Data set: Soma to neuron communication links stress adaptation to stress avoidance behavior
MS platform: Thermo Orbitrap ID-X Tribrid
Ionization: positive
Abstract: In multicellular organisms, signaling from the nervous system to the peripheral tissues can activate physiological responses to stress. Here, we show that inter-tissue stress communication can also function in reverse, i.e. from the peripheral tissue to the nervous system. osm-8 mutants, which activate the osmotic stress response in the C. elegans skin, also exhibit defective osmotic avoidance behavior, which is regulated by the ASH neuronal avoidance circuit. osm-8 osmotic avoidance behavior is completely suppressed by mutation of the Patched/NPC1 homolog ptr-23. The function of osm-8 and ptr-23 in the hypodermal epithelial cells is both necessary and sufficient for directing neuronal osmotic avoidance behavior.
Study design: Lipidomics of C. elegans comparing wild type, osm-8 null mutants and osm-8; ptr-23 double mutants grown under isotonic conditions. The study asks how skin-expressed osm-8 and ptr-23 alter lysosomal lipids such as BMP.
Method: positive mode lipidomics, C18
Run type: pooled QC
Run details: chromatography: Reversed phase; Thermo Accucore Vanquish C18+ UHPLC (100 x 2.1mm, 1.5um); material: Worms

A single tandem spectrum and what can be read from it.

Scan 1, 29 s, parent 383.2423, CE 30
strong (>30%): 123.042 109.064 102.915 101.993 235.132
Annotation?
Tentative composition C21H35O6+. Another ion of the same compound would help confirm this. The spectrum may be mixed.
